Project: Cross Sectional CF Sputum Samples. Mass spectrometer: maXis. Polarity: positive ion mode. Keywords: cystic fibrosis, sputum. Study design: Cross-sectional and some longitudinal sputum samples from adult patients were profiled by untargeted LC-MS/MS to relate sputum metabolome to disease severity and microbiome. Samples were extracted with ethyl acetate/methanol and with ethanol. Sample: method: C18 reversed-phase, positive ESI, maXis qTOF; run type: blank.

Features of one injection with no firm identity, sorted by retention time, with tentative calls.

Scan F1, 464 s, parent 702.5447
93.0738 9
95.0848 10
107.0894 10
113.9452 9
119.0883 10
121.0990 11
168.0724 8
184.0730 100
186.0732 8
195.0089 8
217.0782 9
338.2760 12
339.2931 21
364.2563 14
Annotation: Best ion formula, uncertain: C39H77NO7P+. Class: Glycerophospholipids.

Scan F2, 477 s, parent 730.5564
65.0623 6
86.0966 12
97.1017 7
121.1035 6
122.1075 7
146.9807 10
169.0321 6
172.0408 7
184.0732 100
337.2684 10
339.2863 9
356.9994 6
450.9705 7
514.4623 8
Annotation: Small ions: 97.1017 C7H13+, 86.0966 C5H12N+.

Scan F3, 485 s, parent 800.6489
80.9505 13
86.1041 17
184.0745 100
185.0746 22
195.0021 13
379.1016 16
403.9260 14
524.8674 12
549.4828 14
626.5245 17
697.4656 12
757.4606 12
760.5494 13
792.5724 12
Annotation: Best ion formula, uncertain: C46H91NO7P+. This scan alone may not settle the call.

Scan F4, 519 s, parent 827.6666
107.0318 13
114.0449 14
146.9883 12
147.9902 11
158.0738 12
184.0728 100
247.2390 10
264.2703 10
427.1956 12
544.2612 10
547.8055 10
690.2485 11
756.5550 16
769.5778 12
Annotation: Best ion formula, uncertain: C47H92N2O7P+.

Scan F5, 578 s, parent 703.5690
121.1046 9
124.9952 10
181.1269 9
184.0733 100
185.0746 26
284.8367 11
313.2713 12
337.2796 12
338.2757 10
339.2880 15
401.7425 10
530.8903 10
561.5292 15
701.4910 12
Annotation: No annotation.

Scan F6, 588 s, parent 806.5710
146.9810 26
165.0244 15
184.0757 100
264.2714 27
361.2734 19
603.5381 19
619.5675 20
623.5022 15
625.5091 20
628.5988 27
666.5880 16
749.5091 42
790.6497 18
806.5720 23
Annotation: Fragment formulas: 749.5091 C43H74O8P+, 619.5675 C40H75O4+, 361.2734 C23H37O3+. Best ion formula, uncertain: C46H81NO8P+. Class: Glycerophospholipids.

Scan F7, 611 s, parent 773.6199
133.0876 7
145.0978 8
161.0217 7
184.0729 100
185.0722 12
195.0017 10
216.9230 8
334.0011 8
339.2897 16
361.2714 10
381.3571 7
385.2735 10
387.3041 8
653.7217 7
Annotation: Best ion formula, uncertain: C43H86N2O7P+. This scan alone may not settle the call.

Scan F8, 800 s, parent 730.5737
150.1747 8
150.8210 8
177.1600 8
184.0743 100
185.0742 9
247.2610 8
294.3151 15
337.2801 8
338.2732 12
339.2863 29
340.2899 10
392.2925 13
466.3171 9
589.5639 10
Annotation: Best ion formula, uncertain: C41H81NO7P+. Class: Glycerophospholipids.
